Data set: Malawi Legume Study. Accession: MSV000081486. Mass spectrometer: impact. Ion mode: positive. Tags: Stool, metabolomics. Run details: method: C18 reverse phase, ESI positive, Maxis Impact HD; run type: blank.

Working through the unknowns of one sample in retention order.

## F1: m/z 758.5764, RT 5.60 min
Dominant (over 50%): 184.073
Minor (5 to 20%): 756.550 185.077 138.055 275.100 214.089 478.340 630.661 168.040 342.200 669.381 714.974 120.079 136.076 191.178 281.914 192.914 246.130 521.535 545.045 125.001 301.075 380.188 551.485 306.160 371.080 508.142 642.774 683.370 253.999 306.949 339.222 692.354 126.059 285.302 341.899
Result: A weak lead: PC 34:2, C42H80NO8P, [M+H]+. This scan alone may not settle the call. Estimated probability 0.60.
Peak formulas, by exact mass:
- 125.001 = C2H6O4P+
- 136.076 = C8H10NO+
- 138.055 = C7H8NO2+
- 184.073 = C5H15NO4P+
- 191.178 = C14H23+
- 246.130 = C18H16N+

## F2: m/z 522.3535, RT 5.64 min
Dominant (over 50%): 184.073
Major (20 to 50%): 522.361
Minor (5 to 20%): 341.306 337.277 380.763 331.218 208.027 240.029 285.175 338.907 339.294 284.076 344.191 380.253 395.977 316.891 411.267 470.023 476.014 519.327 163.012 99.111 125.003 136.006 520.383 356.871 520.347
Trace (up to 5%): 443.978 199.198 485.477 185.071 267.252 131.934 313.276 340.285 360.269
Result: Ion formula probably C26H53NO7P+. Class: Glycerophospholipids. Estimated probability 0.81.
Peak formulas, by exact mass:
- 184.073 = C5H15NO4P+
- 313.276 = C19H37O3+
- 340.285 = C20H38NO3+ (loss of C6H15O4P)
- 341.306 = C21H41O3+ (loss of C5H12NO4P)
- 360.269 = C19H39NO3P+ (loss of C7H14O4)
- 380.253 = C18H39NO5P+ (loss of C8H14O2)
- 411.267 = C23H40O4P+ (loss of C3H13NO3)
- 522.361 = C26H53NO7P+ precursor

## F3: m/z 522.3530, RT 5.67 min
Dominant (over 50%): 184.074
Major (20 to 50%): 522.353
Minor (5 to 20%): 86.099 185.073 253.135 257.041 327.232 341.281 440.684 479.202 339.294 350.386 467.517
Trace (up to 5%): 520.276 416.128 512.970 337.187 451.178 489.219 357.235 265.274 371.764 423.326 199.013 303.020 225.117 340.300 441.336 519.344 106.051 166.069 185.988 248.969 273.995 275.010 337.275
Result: Ion formula probably C26H53NO7P+. Class: Glycerophospholipids. Estimated probability 0.57.
Peak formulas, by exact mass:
- 184.074 = C5H15NO4P+
- 327.232 = C15H36O5P+ (loss of C11H17NO2)
- 522.353 = C26H53NO7P+ precursor

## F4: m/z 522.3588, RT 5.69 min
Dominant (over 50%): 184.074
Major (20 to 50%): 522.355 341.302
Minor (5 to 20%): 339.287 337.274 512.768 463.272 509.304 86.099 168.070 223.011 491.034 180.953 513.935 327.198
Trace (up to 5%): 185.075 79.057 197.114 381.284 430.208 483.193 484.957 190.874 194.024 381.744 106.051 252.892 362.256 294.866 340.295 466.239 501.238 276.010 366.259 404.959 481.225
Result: Ion formula probably C26H53NO7P+. Class: Glycerophospholipids. Estimated probability 0.57.
Peak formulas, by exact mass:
- 106.051 = C3H8NO3+
- 180.953 = C3H2O7P+
- 184.074 = C5H15NO4P+
- 337.274 = C21H37O3+ (loss of C5H16NO4P)
- 339.287 = C21H39O3+ (loss of C5H14NO4P)
- 522.355 = C26H53NO7P+ precursor

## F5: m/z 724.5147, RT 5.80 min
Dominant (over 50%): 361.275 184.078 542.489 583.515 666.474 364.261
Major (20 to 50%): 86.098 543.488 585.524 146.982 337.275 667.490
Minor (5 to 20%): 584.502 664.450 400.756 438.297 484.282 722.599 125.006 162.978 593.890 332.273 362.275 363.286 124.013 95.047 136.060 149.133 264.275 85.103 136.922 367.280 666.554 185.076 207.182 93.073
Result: Low-mass fragments fit 149.133 C11H17+, 86.098 C5H12N+. Possible markers: 86.098 (leucine or isoleucine immonium).

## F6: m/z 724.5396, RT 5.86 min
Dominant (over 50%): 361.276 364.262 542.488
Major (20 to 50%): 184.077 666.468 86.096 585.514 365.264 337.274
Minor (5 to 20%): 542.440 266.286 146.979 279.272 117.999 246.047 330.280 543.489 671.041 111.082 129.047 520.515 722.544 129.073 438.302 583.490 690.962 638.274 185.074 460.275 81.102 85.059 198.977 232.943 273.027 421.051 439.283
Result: Low-mass fragments fit 111.082 C7H11O+, 86.096 C5H12N+. Possible markers: 86.096 (leucine or isoleucine immonium).

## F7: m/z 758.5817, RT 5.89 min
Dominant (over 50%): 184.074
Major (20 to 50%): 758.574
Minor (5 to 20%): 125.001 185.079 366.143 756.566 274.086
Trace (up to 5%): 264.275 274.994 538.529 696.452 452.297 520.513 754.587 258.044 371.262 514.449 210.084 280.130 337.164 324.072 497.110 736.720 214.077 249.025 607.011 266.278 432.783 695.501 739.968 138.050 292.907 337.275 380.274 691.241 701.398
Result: C41H81N3O7P+; most likely C41H77N2O7P as [M+NH4]+. No structure assigned. Estimated probability 0.74.
Peak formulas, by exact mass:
- 125.001 = C2H6O4P+
- 184.074 = C5H15NO4P+
- 758.574 = C41H81N3O7P+ precursor

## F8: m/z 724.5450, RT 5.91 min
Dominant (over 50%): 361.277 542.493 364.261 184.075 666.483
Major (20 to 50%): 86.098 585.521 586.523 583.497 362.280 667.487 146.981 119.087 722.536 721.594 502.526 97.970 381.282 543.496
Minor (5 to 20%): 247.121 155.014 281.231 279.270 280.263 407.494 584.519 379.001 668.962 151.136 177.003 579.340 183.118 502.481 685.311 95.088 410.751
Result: Low-mass fragments fit 119.087 C9H11+.
